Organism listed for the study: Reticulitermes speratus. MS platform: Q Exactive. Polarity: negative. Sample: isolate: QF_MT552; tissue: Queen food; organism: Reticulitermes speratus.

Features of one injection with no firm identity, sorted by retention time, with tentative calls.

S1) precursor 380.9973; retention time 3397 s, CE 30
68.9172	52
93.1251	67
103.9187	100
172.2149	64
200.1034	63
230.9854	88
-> Reads as inorganic or metal-containing ion. This scan alone may not settle the call.

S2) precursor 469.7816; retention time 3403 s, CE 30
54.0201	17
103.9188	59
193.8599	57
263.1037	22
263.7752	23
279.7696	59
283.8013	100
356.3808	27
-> Reads as inorganic or metal-containing ion.

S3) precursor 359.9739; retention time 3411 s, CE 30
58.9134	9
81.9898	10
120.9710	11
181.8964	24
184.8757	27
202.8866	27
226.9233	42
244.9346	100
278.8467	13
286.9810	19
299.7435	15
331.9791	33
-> Reads as inorganic or metal-containing ion.

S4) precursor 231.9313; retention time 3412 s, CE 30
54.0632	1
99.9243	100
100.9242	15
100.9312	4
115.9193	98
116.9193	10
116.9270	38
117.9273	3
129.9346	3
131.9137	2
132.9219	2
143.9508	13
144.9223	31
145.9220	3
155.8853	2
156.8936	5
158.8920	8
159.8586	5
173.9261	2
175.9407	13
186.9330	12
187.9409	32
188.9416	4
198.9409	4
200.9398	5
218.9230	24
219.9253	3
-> Reads as inorganic or metal-containing ion.

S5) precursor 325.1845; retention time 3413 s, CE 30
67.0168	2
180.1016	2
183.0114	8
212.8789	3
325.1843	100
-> Best ion formula, uncertain: C18H29O3S-.

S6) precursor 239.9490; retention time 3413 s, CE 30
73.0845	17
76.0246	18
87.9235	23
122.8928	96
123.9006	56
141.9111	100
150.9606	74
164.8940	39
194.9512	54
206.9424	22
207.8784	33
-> Reads as inorganic or metal-containing ion.

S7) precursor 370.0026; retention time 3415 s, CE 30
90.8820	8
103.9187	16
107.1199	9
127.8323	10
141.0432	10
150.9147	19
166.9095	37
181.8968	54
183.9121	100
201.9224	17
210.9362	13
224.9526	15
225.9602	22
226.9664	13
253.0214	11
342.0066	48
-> Reads as inorganic or metal-containing ion.

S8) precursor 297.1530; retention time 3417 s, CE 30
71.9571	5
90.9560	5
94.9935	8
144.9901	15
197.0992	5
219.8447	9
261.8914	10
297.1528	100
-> Best ion formula, uncertain: C16H25O3S-.

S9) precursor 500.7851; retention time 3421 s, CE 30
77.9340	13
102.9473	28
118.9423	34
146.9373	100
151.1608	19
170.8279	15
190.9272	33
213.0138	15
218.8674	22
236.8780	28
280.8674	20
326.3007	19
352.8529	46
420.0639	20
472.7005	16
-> Reads as inorganic or metal-containing ion.

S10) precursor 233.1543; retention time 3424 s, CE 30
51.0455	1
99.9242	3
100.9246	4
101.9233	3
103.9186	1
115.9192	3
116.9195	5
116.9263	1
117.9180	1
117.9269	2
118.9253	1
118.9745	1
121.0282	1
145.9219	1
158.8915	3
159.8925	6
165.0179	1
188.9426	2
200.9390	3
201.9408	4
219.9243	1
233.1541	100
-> Reads as inorganic or metal-containing ion.

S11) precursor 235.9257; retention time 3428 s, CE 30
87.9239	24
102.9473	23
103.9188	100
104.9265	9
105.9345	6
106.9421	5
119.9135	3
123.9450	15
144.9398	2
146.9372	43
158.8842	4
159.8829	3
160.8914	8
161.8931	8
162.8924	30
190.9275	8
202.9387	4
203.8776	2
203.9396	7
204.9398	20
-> Reads as inorganic or metal-containing ion.

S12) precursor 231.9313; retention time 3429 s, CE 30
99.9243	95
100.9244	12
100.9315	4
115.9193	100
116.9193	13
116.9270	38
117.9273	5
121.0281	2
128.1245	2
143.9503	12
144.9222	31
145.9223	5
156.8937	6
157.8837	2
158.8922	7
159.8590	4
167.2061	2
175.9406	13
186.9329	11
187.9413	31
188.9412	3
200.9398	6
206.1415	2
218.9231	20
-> Reads as inorganic or metal-containing ion.

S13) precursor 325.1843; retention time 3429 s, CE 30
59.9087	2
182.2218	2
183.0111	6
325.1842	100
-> Best ion formula, uncertain: C18H29O3S-.

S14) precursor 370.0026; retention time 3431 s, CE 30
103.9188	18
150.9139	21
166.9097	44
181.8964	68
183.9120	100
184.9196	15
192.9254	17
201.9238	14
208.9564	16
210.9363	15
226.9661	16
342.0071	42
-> Reads as inorganic or metal-containing ion.

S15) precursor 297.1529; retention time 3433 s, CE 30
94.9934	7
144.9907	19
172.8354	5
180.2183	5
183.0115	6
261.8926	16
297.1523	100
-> Best ion formula, uncertain: C16H25O3S-.
